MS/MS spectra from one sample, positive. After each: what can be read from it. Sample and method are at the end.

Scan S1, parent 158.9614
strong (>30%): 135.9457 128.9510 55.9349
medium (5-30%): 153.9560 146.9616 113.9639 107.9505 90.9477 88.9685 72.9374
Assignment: Likely inorganic or metal-containing ion. RT = 0.1 min

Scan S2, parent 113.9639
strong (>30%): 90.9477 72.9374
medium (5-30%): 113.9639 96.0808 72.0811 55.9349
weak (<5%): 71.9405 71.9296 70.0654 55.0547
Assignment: Likely iron adduct ion: FeC2H4NO+. RT = 0.1 min

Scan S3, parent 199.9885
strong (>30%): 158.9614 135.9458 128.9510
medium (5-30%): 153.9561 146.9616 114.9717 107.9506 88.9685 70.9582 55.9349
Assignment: Likely inorganic or metal-containing ion. RT = 0.1 min

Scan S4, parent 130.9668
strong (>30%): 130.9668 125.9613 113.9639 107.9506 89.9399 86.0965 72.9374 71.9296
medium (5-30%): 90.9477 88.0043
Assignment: Likely iron adduct ion: FeC2H5NO2+. RT = 0.1 min

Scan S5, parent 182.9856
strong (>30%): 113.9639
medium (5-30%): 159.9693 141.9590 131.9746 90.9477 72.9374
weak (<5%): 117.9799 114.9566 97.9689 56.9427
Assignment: Likely inorganic or metal-containing ion. RT = 0.1 min

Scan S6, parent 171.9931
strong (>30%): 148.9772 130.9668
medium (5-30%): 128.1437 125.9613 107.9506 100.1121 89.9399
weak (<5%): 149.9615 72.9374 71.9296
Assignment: Likely inorganic or metal-containing ion. RT = 0.1 min

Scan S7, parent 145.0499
strong (>30%): 100.1121 99.0441 [C5H7O2+ loss of CH2O2]
medium (5-30%): 145.0499 [precursor] 127.0393 [C6H7O3+ loss of H2O] 122.0195 121.9664 118.9676 85.0285 [C4H5O2+ loss of C2H4O2] 81.0337 [C5H5O+ loss of CH2O2 + H2O] 71.0494 [C4H7O+ loss of C2H2O3]
Assignment: The ion is C6H9O4+. RT = 0.1 min

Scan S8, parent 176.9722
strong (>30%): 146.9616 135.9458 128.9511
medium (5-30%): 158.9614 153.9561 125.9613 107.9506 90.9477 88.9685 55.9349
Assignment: Likely inorganic or metal-containing ion. RT = 0.1 min

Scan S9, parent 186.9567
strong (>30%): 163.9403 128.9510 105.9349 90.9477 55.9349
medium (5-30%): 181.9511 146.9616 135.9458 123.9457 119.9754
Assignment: Likely inorganic or metal-containing ion. RT = 0.1 min

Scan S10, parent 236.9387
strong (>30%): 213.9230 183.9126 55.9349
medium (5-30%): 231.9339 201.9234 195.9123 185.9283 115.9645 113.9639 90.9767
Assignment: Likely inorganic or metal-containing ion. RT = 0.1 min

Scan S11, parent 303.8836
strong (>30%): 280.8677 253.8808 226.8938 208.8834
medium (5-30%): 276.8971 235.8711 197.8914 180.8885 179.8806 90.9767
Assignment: Likely inorganic or metal-containing ion. RT = 0.1 min

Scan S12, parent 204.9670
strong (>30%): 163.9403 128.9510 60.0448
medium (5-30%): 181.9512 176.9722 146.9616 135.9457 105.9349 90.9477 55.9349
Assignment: Likely inorganic or metal-containing ion. RT = 0.1 min

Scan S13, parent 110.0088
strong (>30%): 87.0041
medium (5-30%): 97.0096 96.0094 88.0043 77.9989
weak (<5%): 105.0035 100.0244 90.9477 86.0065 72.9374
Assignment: Likely magnesium adduct ion: MgC3H4NO2+. RT = 0.1 min

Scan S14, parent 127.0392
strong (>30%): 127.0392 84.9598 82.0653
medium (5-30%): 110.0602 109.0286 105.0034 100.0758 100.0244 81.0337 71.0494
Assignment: The ion is C6H7O3+. A better scan would help confirm this. Much of the strong signal is not assigned to this ion. RT = 0.1 min

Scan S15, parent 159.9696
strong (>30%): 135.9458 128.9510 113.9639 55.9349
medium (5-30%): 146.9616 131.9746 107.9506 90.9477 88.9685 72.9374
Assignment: Likely inorganic or metal-containing ion. RT = 0.1 min

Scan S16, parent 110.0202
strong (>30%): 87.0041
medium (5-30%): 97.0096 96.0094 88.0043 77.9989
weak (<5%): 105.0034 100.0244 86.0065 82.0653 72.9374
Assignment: Likely magnesium adduct ion: MgC2H4N3O+. RT = 0.1 min

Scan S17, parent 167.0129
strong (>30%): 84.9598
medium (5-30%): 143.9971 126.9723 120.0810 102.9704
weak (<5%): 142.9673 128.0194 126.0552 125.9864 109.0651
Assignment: Likely inorganic or metal-containing ion. RT = 0.1 min

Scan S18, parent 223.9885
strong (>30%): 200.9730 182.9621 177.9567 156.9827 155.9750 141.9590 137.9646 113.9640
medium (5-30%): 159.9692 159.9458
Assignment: Likely inorganic or metal-containing ion. RT = 0.1 min

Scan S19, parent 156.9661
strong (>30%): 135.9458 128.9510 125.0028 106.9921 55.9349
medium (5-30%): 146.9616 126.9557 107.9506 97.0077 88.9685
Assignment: Likely inorganic or metal-containing ion. RT = 0.1 min

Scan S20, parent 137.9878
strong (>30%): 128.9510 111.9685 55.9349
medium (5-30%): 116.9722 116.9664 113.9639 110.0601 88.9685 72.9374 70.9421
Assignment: Likely inorganic or metal-containing ion. RT = 0.2 min

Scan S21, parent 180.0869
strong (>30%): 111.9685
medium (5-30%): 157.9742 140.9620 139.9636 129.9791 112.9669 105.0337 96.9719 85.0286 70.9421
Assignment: Tentative composition C6H14NO5+. A better scan would help confirm this. Much of the strong signal is not assigned to this ion. RT = 0.2 min

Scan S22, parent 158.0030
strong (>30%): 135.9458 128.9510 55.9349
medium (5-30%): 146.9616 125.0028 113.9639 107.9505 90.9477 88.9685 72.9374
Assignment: Likely inorganic or metal-containing ion. RT = 0.2 min

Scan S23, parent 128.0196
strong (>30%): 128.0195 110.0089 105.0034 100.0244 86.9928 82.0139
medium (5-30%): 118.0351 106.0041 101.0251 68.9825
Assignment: Likely magnesium adduct ion: MgC3H6NO3+. RT = 0.2 min

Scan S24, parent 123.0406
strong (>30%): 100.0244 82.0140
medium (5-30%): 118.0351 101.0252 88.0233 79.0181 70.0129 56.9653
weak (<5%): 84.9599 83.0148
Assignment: Likely magnesium adduct ion: MgC4H7N2O+. RT = 0.2 min

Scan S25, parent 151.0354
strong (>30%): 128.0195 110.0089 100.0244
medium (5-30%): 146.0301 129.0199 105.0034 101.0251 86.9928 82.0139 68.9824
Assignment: Likely magnesium adduct ion: MgC5H7N2O2+. RT = 0.2 min

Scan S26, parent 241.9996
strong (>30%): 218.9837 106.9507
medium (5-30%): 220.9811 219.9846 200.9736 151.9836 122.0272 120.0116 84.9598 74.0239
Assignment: Likely inorganic or metal-containing ion. RT = 0.2 min

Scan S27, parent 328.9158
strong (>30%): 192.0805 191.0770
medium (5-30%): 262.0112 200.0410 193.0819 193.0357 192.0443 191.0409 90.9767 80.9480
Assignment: Likely inorganic or metal-containing ion. A better scan would help confirm this. RT = 0.2 min

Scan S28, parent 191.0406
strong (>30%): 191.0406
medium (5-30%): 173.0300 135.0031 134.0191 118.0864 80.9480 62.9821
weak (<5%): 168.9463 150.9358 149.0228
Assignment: Losses from the precursor: H2O to 173.0300. RT = 0.3 min

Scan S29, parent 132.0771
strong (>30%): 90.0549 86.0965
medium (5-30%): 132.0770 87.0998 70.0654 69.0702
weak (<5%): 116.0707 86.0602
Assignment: The ion is C4H10N3O2+. Much of the strong signal is not assigned to this ion. RT = 0.3 min

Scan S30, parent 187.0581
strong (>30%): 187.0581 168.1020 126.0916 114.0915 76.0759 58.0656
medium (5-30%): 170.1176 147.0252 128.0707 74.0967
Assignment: Unknown. RT = 0.3 min

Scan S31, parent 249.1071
strong (>30%): 191.0407 [C5H6N5NaO2+•] 118.0864 [C5H12NO2+] 80.9480
medium (5-30%): 192.0443 191.0770 135.0032 134.0191 85.0285 [C4H5O2+] 82.9450
weak (<5%): 173.0301
Assignment: Tentative composition C8H14N6NaO2+. RT = 0.3 min

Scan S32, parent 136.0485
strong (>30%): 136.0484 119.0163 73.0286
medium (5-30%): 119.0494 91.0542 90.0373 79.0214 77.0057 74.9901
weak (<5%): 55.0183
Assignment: Low-mass fragments fit 73.0286 C3H5O2+. RT = 0.3 min

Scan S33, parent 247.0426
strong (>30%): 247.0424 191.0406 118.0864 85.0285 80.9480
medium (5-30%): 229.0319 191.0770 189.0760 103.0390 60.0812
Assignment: Tentative composition C7H12NaO8+. This spectrum alone may not be enough to confirm it. Much of the strong signal is not assigned to this ion. RT = 0.3 min

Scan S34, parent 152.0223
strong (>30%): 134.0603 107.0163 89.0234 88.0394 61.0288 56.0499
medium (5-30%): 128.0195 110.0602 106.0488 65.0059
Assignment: Low-mass fragments fit 89.0234 C3H5O3+, 88.0394 C3H6NO2+, 61.0288 C2H5O2+. RT = 0.3 min

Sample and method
Organism: Homo sapiens
Instrument: Q Exactive
Study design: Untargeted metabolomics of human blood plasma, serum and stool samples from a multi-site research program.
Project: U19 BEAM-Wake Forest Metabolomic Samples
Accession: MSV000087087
